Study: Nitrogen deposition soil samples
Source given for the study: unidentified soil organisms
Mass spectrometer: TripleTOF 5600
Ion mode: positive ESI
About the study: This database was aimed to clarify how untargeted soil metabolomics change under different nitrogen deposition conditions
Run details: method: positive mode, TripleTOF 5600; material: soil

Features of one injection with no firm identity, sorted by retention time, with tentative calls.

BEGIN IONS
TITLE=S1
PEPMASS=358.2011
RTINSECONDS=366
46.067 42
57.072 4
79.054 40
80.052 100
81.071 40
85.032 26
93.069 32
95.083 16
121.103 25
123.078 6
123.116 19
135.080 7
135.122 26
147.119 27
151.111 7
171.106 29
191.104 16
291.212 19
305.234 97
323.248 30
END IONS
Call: Tentative composition C21H28NO4+. This scan alone may not settle the call. Much of the strong signal is not assigned to this ion.

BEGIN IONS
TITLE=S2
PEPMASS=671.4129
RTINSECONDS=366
167.114 15 C4H15N4O3+
167.120 2
185.171 10
195.112 47 C10H15N2O2+
213.157 5
266.185 3
294.183 83 C15H24N3O3+
322.214 13 C17H28N3O3+
360.226 7
362.252 11
362.263 11
407.272 57
459.288 18
506.312 17
506.338 65
506.372 17
507.342 21
625.403 5
625.442 5
653.372 48
653.404 100 C35H53N6O6+ (H2O lost)
671.423 34
END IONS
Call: C35H55N6O7+; most likely C35H54N6O7 as [M+H]+. No structure assigned. This scan alone may not settle the call. Confidence 0.70.

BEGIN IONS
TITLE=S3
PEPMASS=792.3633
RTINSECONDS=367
69.035 20 C4H5O+
155.071 54 C8H11O3+
173.079 4
241.109 23 C12H17O5+
259.119 7 C12H19O6+
259.149 2 C20H19+
327.140 31 C23H19O2+
345.156 19 C16H25O8+
413.185 12
431.190 2
431.207 2 C24H31O7+
453.337 4 C30H45O3+
499.209 4
499.235 3 C21H39O13+
517.233 12 C24H37O12+
585.264 6 C21H45O18+
586.247 2 C27H40NO13+
603.275 3
689.291 2
775.338 8 C36H55O18+ (NH3 lost)
775.380 6
792.374 100 C36H58NO18+ (precursor)
END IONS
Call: Tentative composition C36H58NO18+. Confidence 0.82.

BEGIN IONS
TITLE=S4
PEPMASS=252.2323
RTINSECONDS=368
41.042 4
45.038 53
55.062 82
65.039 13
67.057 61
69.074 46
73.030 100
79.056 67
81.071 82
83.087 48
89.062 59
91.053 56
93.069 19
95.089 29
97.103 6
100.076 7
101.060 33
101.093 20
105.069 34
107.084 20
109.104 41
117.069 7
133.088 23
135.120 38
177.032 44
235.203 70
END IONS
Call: Ion formula C16H30NO+; adduct and structure open. This scan alone may not settle the call. Much of the strong signal is not assigned to this ion.

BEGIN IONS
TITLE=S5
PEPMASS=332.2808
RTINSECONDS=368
55.057 10
67.055 12 C5H7+
79.054 10 C6H7+
81.070 35 C6H9+
83.086 8 C6H11+
85.101 22 C6H13+
93.072 10
95.086 32 C7H11+
105.071 8 C8H9+
107.087 16 C8H11+
113.096 35 C7H13O+
121.100 15 C9H13+
123.114 11
133.099 18
135.115 19
149.136 7
151.115 15
153.130 15
159.117 8 C12H15+ (C6H23NO4 lost)
163.072 8
163.111 10 C11H15O+ (C7H23NO3 lost)
177.126 9 C12H17O+ (C6H21NO3 lost)
195.134 9
208.103 7
209.148 11
235.167 7
261.224 27 C18H29O+ (H9NO3 lost)
279.233 100 C18H31O2+ (2 H2O + NH3 lost)
END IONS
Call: C18H38NO4+; most likely C18H34O4 as [M+NH4]+. No structure assigned. Confidence 0.72.

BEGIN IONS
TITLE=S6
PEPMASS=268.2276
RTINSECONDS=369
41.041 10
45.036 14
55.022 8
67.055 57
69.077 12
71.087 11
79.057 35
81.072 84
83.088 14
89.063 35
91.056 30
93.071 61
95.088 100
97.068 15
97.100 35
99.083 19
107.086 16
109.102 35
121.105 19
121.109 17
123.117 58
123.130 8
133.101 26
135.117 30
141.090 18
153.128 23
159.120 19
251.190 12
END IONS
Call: Ion formula C16H30NO2+; adduct and structure open.

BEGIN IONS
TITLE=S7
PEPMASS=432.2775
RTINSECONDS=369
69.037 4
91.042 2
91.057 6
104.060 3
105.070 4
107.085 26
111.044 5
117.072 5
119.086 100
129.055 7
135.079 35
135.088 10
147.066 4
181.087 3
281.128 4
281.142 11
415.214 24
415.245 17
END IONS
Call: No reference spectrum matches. Formula candidates: C22H42NO5S+ (score 0.31, explains 71%); C25H38NO5+ (score 0.13, explains 74%). By mass alone: 119.086 C9H11+.

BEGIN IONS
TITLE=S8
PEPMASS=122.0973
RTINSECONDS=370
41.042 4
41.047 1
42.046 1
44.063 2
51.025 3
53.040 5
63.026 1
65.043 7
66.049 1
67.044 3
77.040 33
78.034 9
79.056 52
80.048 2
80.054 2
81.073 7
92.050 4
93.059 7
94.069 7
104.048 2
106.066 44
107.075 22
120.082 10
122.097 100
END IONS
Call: Ion formula C8H12N+; adduct and structure open. This scan alone may not settle the call.

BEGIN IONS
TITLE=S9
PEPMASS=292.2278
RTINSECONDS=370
57.073 10
77.040 10 C6H5+
79.057 36
81.033 16 C5H5O+
81.070 21 C6H9+
91.055 32 C7H7+
93.070 18 C7H9+ (C11H21NO2 lost)
95.049 23 C6H7O+ (C12H23NO lost)
95.087 20 C7H11+ (C11H19NO2 lost)
107.050 15 C7H7O+ (C11H23NO lost)
107.085 16 C8H11+ (C10H19NO2 lost)
109.066 12 C7H9O+ (C11H21NO lost)
109.104 10
119.085 8 C9H11+ (C9H19NO2 lost)
121.065 11 C8H9O+ (C10H21NO lost)
123.118 9 C9H15+ (C9H15NO2 lost)
125.091 9
131.085 25 C10H11+ (C8H19NO2 lost)
137.097 20 C9H13O+ (C9H17NO lost)
149.022 9
149.098 41 C10H13O+ (C8H17NO lost)
151.110 9
165.129 17 C11H17O+ (C7H13NO lost)
177.131 8
179.143 33 C12H19O+ (C6H11NO lost)
191.108 11 C12H15O2+ (C6H15N lost)
247.204 35
275.200 100 C18H27O2+ (NH3 lost)
END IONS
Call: Ion formula C18H30NO2+; adduct and structure open. This scan alone may not settle the call. Confidence 0.95.

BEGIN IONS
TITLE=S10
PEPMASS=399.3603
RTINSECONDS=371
56.052 4
57.070 2
74.063 8
88.077 13 C4H10NO+
172.142 4
198.219 11
211.081 13
228.233 100 C14H30NO+ (C9H17NO2 lost)
335.194 4
399.362 13 C23H47N2O3+ (precursor)
END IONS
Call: Ion formula C23H47N2O3+; adduct and structure open. This scan alone may not settle the call. Confidence 0.95.

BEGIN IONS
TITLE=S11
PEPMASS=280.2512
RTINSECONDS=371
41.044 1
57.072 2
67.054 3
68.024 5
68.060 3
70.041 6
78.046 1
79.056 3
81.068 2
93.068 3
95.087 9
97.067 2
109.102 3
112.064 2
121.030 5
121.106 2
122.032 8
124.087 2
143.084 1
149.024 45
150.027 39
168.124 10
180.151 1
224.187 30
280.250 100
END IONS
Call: Tentative composition C15H30N5+.

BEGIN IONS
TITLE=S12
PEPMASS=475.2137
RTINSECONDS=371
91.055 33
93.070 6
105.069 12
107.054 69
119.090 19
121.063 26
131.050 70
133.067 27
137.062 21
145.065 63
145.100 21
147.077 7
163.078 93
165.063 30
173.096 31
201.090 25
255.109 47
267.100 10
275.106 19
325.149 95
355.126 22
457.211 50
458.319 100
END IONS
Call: Ion formula C29H31O6+; adduct and structure open. This ion alone may not settle the call. Much of the strong signal is not assigned to this ion.

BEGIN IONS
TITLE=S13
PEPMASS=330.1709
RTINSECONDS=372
79.055 12 C6H7+
81.070 14 C6H9+
83.086 8 C6H11+
91.055 31 C7H7+
93.071 13 C7H9+
95.086 14 C7H11+
103.052 8
105.071 75 C8H9+
107.051 41 C7H7O+
109.066 12 C7H9O+
109.101 11 C8H13+
115.056 24 C9H7+
117.070 12 C9H9+
121.066 32 C8H9O+
131.048 16
133.065 100 C9H9O+ (C10H15NO3 lost)
135.082 12 C9H11O+ (C10H13NO3 lost)
145.064 17 C10H9O+ (C9H15NO3 lost)
147.083 10
155.102 7
159.079 12 C11H11O+ (C8H13NO3 lost)
163.075 76 C10H11O2+ (C9H13NO2 lost)
171.079 18
177.092 13 C11H13O2+ (C8H11NO2 lost)
189.092 20 C12H13O2+ (C7H11NO2 lost)
236.085 7
277.221 11
295.221 14
END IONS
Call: Tentatively c1cc(OCC2CO2)ccc1Cc1ccc(OCC2CO2)cc1 or a related isomer (C19H20O4, [M+NH4]+). Confidence 0.55.
Candidates for C19H20O4 [M+NH4]+, with the chance of each: c1cc(OCC2CO2)ccc1Cc1ccc(OCC2CO2)cc1 (30%); c1ccc(OCC2CO2)c(Cc2ccccc2OCC2CO2)c1 (12%); c1ccc(OCC2CO2)c(Cc2ccc(OCC3CO3)cc2)c1 (7%); something else (51%)

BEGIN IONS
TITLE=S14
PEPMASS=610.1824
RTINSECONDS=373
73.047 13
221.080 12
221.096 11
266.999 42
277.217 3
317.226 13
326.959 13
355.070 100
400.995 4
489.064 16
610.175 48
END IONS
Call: Reads as siloxane background ion. This scan alone may not settle the call. Confidence 0.93.

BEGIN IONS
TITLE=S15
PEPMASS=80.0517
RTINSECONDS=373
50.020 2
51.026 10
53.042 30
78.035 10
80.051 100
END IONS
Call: Ion formula C5H6N+; adduct and structure open.

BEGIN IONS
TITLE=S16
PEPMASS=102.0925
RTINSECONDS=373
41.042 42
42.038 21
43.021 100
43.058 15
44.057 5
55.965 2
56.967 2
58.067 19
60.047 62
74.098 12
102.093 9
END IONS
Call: Ion formula C5H12NO+; adduct and structure open. This ion alone may not settle the call. Much of the strong signal is not assigned to this ion.

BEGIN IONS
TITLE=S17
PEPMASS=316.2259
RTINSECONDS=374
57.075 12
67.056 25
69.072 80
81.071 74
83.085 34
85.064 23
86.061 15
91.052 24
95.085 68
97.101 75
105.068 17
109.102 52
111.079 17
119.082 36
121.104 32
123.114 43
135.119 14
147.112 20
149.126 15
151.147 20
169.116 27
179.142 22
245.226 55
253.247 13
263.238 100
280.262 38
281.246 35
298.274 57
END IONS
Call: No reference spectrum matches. No confident formula. By mass alone: 109.102 C8H13+, 97.101 C7H13+, 86.061 C4H8NO+, 83.085 C6H11+, 81.071 C6H9+.

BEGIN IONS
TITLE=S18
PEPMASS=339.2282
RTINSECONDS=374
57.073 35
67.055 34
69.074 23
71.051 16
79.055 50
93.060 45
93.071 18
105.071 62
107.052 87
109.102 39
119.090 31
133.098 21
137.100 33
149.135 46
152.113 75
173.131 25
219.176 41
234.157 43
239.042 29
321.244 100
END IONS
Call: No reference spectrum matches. No confident formula. By mass alone: 109.102 C8H13+, 105.071 C8H9+, 93.071 C7H9+, 79.055 C6H7+, 67.055 C5H7+.

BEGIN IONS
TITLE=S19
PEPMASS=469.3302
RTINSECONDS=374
57.072 2
107.086 15 C8H11+
119.085 6 C9H11+
121.099 9
139.077 3
143.085 23 C11H11+
145.101 10 C11H13+
149.127 3
149.135 7
159.119 7 C12H15+
163.102 14
175.146 7
185.133 11 C14H17+
187.155 7
203.150 15
209.132 16 C16H17+
219.181 8
253.194 4 C19H25+
405.313 100 C29H41O+ (CH2O2 + H2O lost)
405.350 22
407.333 16 C29H43O+ (CH2O3 lost)
423.334 77
451.319 100 C30H43O3+ (H2O lost)
END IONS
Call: Tentative composition C30H45O4+. Confidence 0.81.
